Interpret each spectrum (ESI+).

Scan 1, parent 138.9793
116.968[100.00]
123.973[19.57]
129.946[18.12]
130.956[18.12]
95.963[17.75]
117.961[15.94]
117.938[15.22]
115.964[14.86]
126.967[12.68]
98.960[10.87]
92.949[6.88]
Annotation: Reads as inorganic or metal-containing ion. This scan alone may not settle the call. RT 10.0 min.

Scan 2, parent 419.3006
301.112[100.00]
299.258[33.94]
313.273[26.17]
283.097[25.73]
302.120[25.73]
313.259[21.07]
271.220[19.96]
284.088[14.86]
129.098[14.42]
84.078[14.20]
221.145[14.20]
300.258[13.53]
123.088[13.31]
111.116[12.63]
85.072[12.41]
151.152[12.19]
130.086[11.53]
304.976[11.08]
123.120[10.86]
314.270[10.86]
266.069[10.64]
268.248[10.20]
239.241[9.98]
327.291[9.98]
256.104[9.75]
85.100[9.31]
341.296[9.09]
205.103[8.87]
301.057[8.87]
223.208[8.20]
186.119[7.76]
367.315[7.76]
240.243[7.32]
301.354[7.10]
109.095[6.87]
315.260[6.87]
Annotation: Fragments with one fitting formula: 111.116 C8H15+, 85.100 C6H13+. RT 8.1 min.

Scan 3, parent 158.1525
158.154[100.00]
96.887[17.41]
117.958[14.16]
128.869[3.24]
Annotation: Ion formula probably C9H20NO+. This scan alone may not settle the call. RT 9.6 min.

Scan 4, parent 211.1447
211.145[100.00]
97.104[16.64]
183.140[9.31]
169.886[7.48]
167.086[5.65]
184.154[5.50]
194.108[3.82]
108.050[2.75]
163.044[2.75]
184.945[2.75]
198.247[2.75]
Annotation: Ion formula probably C11H19N2O2+. This scan alone may not settle the call. RT 7.8 min.

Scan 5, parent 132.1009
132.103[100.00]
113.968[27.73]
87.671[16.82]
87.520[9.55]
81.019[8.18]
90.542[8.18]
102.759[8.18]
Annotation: Ion formula probably C6H14NO2+. This scan alone may not settle the call. RT 9.6 min.

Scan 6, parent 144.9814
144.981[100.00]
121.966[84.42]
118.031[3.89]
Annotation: Ion formula probably C5H2N2NaS+. This scan alone may not settle the call. RT 9.3 min.

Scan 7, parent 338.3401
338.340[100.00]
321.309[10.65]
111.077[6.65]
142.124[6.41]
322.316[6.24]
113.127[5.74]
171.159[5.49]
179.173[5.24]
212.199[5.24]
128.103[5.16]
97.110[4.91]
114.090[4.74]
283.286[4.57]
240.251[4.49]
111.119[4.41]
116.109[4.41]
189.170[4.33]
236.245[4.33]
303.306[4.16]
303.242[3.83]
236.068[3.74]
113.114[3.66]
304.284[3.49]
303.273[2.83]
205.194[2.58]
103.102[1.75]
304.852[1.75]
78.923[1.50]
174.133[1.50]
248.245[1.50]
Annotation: Ion formula probably C22H44NO+. RT 8.5 min.

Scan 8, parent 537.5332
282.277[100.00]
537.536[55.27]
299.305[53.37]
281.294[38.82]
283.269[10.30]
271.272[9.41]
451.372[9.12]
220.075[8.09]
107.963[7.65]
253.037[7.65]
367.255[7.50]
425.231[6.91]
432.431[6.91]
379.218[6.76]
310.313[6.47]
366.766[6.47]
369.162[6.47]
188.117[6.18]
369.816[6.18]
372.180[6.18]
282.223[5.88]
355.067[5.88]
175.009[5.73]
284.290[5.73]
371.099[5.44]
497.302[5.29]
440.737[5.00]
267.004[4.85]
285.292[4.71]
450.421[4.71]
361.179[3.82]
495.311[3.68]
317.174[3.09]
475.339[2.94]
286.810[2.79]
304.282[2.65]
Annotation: Ion formula probably C34H69N2O2+. RT 8.4 min.
Assigned peaks: 271.272 C16H35N2O+; 281.294 C18H37N2+; 282.277 C18H36NO+; 285.292 C17H37N2O+; 299.305 C18H39N2O+; 310.313 C20H40NO+; 537.536 C34H69N2O2+ (precursor)
Structure candidates for C34H68N2O2 [M+H]+, most likely first: N-[2-(hexadecanoylamino)ethyl]hexadecanamide, CCCCCCCCCCCCCCCC(=O)NCCNC(=O)CCCCCCCCCCCCCCC (0.38); 2-hexyl-N-[2-(2-hexyldecanoylamino)ethyl]decanamide, CCCCCCCCC(CCCCCC)C(=O)NCCNC(=O)C(CCCCCC)CCCCCCCC (0.12); something else (0.50)

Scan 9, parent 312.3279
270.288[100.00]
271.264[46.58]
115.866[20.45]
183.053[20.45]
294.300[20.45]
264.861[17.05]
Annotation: Ion formula probably C20H42NO+. This scan alone may not settle the call. RT 8.3 min.

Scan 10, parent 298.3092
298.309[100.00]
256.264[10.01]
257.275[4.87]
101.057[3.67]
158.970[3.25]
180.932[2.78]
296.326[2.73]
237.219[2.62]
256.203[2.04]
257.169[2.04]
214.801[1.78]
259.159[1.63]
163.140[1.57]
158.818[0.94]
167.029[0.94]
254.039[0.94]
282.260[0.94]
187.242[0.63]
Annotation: Ion formula probably C19H40NO+. RT 8.0 min.

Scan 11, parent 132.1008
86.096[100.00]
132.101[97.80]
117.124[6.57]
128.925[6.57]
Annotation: C6H14NO2+; most likely C6H13NO2 as [M+H]+. No structure assigned. Likely class: Carboxylic acids and derivatives. RT 7.7 min.
Assigned peaks: 86.096 C5H12N+ (loss of CH2O2); 132.101 C6H14NO2+ (precursor)
Structure candidates for C6H13NO2 [M+H]+, most likely first: Isoleucine, CCC(C)C(N)C(=O)O (0.30); Leucine, CC(C)CC(N)C(=O)O (0.05); something else (0.65)

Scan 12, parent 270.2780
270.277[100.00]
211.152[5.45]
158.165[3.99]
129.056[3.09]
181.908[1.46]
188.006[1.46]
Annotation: Ion formula probably C17H36NO+. This scan alone may not settle the call. RT 8.3 min.

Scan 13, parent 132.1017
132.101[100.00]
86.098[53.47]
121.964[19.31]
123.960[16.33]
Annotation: The ion is C6H14NO2+. RT 8.6 min.

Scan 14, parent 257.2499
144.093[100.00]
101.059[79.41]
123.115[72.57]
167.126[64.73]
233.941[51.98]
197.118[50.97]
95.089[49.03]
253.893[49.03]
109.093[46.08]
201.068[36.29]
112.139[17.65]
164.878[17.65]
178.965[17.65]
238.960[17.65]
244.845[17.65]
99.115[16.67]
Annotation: Ion formula probably C16H33O2+. This scan alone may not settle the call. RT 7.6 min.

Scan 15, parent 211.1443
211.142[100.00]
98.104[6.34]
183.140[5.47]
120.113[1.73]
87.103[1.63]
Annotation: Ion formula probably C11H19N2O2+. This scan alone may not settle the call. RT 9.4 min.

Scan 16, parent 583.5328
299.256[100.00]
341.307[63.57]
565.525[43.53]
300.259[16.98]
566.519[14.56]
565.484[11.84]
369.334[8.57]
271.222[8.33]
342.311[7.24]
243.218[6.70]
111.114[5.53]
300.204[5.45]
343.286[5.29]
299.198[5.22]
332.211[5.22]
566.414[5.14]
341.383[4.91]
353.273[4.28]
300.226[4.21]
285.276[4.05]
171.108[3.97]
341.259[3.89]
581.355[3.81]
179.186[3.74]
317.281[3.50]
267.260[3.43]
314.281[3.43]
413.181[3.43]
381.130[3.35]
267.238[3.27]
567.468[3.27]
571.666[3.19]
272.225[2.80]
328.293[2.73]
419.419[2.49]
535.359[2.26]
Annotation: Ion formula probably C36H71O5+. Likely class: Glycerolipids. RT 9.6 min.
Assigned peaks: 285.276 C18H37O2+; 299.256 C18H35O3+; 341.307 C21H41O3+; 343.286 C20H39O4+; 369.334 C23H45O3+

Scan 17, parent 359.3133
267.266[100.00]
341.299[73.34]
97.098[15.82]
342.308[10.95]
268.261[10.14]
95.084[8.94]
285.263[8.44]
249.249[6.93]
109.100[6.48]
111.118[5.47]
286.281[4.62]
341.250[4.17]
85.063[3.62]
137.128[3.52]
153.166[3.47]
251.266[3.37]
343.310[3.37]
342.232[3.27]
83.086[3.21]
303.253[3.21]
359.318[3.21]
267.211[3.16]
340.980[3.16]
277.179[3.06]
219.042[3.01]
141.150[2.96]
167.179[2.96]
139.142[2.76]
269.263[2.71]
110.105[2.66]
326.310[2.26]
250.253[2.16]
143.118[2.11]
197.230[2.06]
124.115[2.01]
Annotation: The ion is C21H43O4+. This scan alone may not settle the call. RT 7.8 min.

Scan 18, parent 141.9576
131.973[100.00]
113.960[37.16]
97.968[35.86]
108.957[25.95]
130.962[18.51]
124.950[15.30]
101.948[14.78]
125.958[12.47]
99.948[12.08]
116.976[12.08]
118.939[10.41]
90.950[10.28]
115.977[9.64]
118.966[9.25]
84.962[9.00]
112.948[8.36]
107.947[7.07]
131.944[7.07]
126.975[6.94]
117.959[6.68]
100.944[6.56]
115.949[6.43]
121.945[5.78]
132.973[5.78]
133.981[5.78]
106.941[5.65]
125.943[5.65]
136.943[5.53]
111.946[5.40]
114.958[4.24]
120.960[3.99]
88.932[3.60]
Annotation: Reads as inorganic or metal-containing ion. This scan alone may not settle the call. RT 10.0 min.

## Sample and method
Sample origin: Staphylococcus epidermidis
MS platform: maXis
Sample metadata: extract: methanol; material: bacterial culture supernatant extract; setting: healthy human skin isolate; medium: Tryptic Soy Broth
Study: Staphylococcus healthy skin isolates
